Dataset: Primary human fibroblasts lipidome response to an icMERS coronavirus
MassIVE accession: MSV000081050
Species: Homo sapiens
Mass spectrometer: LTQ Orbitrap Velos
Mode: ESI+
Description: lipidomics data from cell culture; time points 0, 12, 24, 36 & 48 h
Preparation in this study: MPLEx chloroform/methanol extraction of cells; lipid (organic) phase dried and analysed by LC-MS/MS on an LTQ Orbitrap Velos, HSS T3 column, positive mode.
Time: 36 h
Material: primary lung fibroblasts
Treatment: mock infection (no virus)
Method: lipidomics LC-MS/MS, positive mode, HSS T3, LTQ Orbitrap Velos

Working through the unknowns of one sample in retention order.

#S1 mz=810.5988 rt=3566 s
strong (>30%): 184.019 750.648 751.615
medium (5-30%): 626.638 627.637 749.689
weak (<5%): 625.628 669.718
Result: Ion formula probably C46H85NO8P+. A better scan would help confirm this. Some main peaks are unassigned, so the spectrum may be mixed.

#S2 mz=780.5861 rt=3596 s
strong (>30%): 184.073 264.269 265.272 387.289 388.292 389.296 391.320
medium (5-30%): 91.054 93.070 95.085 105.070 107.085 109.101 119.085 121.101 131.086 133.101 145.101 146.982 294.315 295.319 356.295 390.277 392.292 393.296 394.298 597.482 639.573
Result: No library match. Formula: undetermined. Fragments with one fitting formula: 145.101 C11H13+, 133.101 C10H13+, 131.086 C10H11+, 121.101 C9H13+, 119.085 C9H11+, 109.101 C8H13+, 107.085 C8H11+, 105.070 C8H9+, 95.085 C7H11+, 93.070 C7H9+, 91.054 C7H7+.

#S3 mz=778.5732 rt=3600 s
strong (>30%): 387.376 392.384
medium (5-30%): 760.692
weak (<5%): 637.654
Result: Ion formula C45H81NO7P+; adduct and structure open. A better scan would help confirm this. Some main peaks are unassigned, so the spectrum may be mixed.

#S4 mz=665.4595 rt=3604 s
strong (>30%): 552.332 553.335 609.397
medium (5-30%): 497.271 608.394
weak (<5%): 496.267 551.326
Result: Ion formula probably C42H64O4P+. The selected precursor is its M+2 isotope peak.

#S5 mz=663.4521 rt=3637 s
strong (>30%): 495.265 [C30H40O4P+] 551.329 [C34H48O4P+]
medium (5-30%): 439.203 [C26H32O4P+] 607.391 [C38H56O4P+] 663.454 [C42H64O4P+ precursor]
Result: [M+H]+ of C42H63O4P, probably Tris(2,4-di-tert-butylphenyl)phosphate, CC(C)(C)c1ccc(OP(=O)(Oc2ccc(C(C)(C)C)cc2C(C)(C)C)Oc2ccc(C(C)(C)C)cc2C(C)(C)C)c(C(C)(C)C)c1. Class: Organic phosphoric acids and derivatives.
Possible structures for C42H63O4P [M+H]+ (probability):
Tris(2,4-di-tert-butylphenyl)phosphate, CC(C)(C)c1ccc(OP(=O)(Oc2ccc(C(C)(C)C)cc2C(C)(C)C)Oc2ccc(C(C)(C)C)cc2C(C)(C)C)c(C(C)(C)C)c1, p=80%
tris(3,5-ditert-butylphenyl) phosphate, CC(C)(C)c1cc(OP(=O)(Oc2cc(C(C)(C)C)cc(C(C)(C)C)c2)Oc2cc(C(C)(C)C)cc(C(C)(C)C)c2)cc(C(C)(C)C)c1, p=4%
not listed, p=16%

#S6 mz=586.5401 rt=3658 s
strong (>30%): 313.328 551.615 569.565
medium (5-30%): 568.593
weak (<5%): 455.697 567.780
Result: Ion formula probably C35H72NO5+. A better scan would help confirm this. Some main peaks are unassigned, so the spectrum may be mixed.

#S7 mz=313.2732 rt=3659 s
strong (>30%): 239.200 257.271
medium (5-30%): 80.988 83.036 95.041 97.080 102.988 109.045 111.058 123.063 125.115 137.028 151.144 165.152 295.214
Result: Ion formula C19H37O3+; adduct and structure open. A better scan would help confirm this. Some main peaks are unassigned, so the spectrum may be mixed.

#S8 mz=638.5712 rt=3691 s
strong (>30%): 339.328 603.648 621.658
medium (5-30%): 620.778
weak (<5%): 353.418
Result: Ion formula probably C39H76NO5+. A better scan would help confirm this. Some main peaks are unassigned, so the spectrum may be mixed.

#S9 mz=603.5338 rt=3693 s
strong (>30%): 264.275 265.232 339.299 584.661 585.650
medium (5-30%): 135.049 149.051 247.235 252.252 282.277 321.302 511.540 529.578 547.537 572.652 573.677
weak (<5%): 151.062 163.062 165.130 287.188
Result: Ion formula C39H71O4+; adduct and structure open. A better scan would help confirm this. Some main peaks are unassigned, so the spectrum may be mixed.

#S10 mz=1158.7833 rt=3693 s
strong (>30%): 996.731 [C54H103NNaO13+] 1158.784 [C60H113NNaO18+ precursor]
medium (5-30%): 997.735
weak (<5%): 509.148 527.159 834.681
Result: [M+Na]+ of C60H113NO18; a weak lead is CCCCCCCCCCCCCC=CC(O)C(COC1OC(CO)C(O)C(OC2OC(CO)C(O)C(O)C2O)C1OC1OC(CO)C(O)C(O)C1O)NC(=O)CCCCCCCCCCCCCCCCCCCCCCC or something close to it. Class: Sphingolipids.
Possible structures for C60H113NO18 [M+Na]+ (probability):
CCCCCCCCCCCCCC=CC(O)C(COC1OC(CO)C(O)C(OC2OC(CO)C(O)C(O)C2O)C1OC1OC(CO)C(O)C(O)C1O)NC(=O)CCCCCCCCCCCCCCCCCCCCCCC, p=33%
CCCCCCCCCCCCCC=CC(O)C(COC1OC(COC2OC(CO)C(OC3OC(CO)C(O)C(O)C3O)C(O)C2O)C(O)C(O)C1O)NC(=O)CCCCCCCCCCCCCCCCCCCCCCC, p=9%
CCCCCCCCCCCCCC=CC(O)C(COC1OC(CO)C(OC2OC(CO)C(OC3OC(CO)C(O)C(O)C3O)C(O)C2O)C(O)C1O)NC(=O)CCCCCCCCCCCCCCCCCCCCCCC, p=7%
iGb3Cer d18:1/24:0, CCCCCCCCCCCCCC=CC(O)C(COC1OC(CO)C(OC2OC(CO)C(O)C(OC3OC(CO)C(O)C(O)C3O)C2O)C(O)C1O)NC(=O)CCCCCCCCCCCCCCCCCCCCCCC, p=5%
not listed, p=46%

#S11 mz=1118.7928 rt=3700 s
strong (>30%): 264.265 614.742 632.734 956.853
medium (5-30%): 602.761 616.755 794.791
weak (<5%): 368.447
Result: Ion formula probably C60H112NO17+. Some main peaks are unassigned, so the spectrum may be mixed.

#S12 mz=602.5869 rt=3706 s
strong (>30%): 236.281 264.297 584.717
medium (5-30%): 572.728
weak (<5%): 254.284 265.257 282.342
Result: Ion formula C40H76NO2+; adduct and structure open. A better scan would help confirm this. Some main peaks are unassigned, so the spectrum may be mixed.

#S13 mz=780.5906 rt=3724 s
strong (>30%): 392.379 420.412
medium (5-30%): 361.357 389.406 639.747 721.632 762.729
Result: Ion formula C45H83NO7P+; adduct and structure open. A better scan would help confirm this. Some main peaks are unassigned, so the spectrum may be mixed.

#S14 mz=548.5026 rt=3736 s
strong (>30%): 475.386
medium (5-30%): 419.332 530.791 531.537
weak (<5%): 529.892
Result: Ion formula probably C35H66NO3+. A better scan would help confirm this. Some main peaks are unassigned, so the spectrum may be mixed.

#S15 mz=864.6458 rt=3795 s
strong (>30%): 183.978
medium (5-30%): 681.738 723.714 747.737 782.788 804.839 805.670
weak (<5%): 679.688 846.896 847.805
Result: Ion formula probably C50H91NO8P+.

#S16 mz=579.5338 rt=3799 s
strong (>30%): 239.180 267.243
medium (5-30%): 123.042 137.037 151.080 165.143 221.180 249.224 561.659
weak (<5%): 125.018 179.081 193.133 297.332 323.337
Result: Ion formula C37H71O4+; adduct and structure open. A better scan would help confirm this.

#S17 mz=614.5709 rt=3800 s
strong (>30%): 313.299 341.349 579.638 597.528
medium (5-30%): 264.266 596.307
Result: Ion formula probably C37H76NO5+. A better scan would help confirm this.

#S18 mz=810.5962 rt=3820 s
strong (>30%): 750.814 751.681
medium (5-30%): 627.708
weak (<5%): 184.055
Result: Ion formula probably C46H85NO8P+. A better scan would help confirm this. Some main peaks are unassigned, so the spectrum may be mixed.

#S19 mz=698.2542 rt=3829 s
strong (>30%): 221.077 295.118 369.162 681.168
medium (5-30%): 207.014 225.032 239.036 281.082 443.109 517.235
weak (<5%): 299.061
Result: Likely siloxane background ion. A better scan would help confirm this.
